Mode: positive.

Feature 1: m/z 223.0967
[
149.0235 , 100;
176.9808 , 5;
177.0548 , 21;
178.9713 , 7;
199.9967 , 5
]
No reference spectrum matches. Formula: undetermined. Retention 9.4 min.

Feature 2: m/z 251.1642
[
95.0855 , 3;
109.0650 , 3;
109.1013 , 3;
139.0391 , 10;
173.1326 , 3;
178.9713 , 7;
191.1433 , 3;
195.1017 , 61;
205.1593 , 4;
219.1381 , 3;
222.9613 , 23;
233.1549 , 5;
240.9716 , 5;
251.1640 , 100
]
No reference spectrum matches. Formula: undetermined. Fragments with one fitting formula: 173.1326 C13H17+, 139.0391 C7H7O3+. Retention 9.7 min.

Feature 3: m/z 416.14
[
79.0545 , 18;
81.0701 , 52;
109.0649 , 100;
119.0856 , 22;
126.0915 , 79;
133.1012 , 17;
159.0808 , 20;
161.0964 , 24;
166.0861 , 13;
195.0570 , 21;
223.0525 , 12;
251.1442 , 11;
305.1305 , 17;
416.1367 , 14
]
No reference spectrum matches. Formula: undetermined. Fragments with one fitting formula: 133.1012 C10H13+, 126.0915 C7H12NO+, 119.0856 C9H11+, 109.0649 C7H9O+, 81.0701 C6H9+, 79.0545 C6H7+. Retention 9.7 min.

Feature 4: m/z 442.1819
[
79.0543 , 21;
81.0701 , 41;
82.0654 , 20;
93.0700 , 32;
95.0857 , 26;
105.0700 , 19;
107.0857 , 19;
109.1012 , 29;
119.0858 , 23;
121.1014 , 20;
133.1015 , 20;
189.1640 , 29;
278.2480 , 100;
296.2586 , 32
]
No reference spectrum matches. Formula: undetermined. Fragments with one fitting formula: 133.1015 C10H13+, 121.1014 C9H13+, 119.0858 C9H11+, 109.1012 C8H13+, 107.0857 C8H11+, 105.0700 C8H9+, 95.0857 C7H11+, 93.0700 C7H9+, 82.0654 C5H8N+, 81.0701 C6H9+, 79.0543 C6H7+. Retention 9.2 min.

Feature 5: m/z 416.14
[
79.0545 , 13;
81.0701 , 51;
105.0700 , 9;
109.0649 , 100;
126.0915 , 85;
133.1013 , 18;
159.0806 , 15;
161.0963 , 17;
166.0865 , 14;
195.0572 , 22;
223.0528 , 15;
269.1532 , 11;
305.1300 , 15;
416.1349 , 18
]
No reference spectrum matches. Formula: undetermined. Fragments with one fitting formula: 133.1013 C10H13+, 126.0915 C7H12NO+, 109.0649 C7H9O+, 105.0700 C8H9+, 81.0701 C6H9+, 79.0545 C6H7+. Retention 9.5 min.

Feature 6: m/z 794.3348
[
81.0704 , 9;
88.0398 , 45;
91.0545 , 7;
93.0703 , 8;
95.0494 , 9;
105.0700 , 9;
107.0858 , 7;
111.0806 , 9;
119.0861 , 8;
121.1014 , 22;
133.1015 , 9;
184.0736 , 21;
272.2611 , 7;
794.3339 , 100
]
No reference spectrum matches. Formula: undetermined. Fragments with one fitting formula: 133.1015 C10H13+, 121.1014 C9H13+, 119.0861 C9H11+, 111.0806 C7H11O+, 107.0858 C8H11+, 105.0700 C8H9+, 95.0494 C6H7O+, 93.0703 C7H9+, 91.0545 C7H7+, 88.0398 C3H6NO2+, 81.0704 C6H9+. Commonly read as 91.0545 (benzyl or tropylium), though other structures fit. Retention 9.3 min.

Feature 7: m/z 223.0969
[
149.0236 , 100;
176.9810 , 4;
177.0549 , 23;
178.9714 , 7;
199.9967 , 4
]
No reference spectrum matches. Formula: undetermined. Retention 9.3 min.

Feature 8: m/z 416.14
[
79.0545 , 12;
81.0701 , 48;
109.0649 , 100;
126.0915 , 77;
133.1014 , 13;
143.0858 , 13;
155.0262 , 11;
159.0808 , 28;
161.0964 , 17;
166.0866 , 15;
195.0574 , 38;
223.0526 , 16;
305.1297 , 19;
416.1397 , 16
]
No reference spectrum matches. Formula: undetermined. Fragments with one fitting formula: 143.0858 C11H11+, 133.1014 C10H13+, 126.0915 C7H12NO+, 109.0649 C7H9O+, 81.0701 C6H9+, 79.0545 C6H7+. Retention 9.4 min.

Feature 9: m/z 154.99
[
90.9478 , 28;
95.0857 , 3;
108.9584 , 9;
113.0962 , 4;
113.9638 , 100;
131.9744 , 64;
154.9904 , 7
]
Probably not a sample metabolite as such: iron adduct ion, FeC4H7N2O+. Estimated probability 0.92. Retention 9.5 min.

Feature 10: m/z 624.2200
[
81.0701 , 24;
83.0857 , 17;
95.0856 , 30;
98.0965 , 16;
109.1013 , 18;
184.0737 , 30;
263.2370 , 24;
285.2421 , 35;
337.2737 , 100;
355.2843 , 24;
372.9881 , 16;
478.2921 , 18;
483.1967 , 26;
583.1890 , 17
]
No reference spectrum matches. Formula: undetermined. Fragments with one fitting formula: 109.1013 C8H13+, 98.0965 C6H12N+, 95.0856 C7H11+, 83.0857 C6H11+, 81.0701 C6H9+. Retention 9.7 min.

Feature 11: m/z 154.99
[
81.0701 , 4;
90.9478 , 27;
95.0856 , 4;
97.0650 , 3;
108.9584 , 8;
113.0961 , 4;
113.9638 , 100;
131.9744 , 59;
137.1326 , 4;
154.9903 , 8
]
Probably not a sample metabolite as such: iron adduct ion, FeC4H7N2O+. Estimated probability 0.92. Retention 9.6 min.

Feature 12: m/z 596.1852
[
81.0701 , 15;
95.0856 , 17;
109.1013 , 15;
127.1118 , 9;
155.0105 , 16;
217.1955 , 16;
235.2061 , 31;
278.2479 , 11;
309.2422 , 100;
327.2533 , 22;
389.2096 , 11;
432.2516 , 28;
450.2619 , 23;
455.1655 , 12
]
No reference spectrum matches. Formula: undetermined. Fragments with one fitting formula: 127.1118 C8H15O+, 109.1013 C8H13+, 95.0856 C7H11+, 81.0701 C6H9+. Retention 9.2 min.

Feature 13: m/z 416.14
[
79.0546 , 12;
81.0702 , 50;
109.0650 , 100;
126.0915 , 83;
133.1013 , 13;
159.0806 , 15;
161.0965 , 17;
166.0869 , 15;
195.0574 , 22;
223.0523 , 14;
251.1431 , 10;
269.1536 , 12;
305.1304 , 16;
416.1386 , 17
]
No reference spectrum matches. Formula: undetermined. Fragments with one fitting formula: 166.0869 C9H12NO2+, 133.1013 C10H13+, 126.0915 C7H12NO+, 109.0650 C7H9O+, 81.0702 C6H9+, 79.0546 C6H7+. Retention 9.3 min.

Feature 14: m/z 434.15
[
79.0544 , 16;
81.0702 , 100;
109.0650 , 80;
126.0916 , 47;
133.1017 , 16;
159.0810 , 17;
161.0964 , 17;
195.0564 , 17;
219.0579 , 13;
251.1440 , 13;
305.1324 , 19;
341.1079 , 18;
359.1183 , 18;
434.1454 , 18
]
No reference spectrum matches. Formula: undetermined. Fragments with one fitting formula: 133.1017 C10H13+, 126.0916 C7H12NO+, 109.0650 C7H9O+, 81.0702 C6H9+, 79.0544 C6H7+. Retention 9.1 min.

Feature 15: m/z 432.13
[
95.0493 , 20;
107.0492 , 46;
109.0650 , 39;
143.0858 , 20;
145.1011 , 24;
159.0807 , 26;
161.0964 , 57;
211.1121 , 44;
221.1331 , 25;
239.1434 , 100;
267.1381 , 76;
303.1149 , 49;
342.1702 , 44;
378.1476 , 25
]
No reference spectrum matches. Formula: undetermined. Fragments with one fitting formula: 145.1011 C11H13+, 143.0858 C11H11+, 109.0650 C7H9O+, 107.0492 C7H7O+, 95.0493 C6H7O+. Retention 9.5 min.

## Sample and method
Organism listed for the study: Pseudonitzschia
Instrument: Q-Exactive
Setting: coastal seawater site
Extract: unfiltered
Material: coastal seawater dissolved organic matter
Title: Pseudonitzschia Metabolomes
Accession: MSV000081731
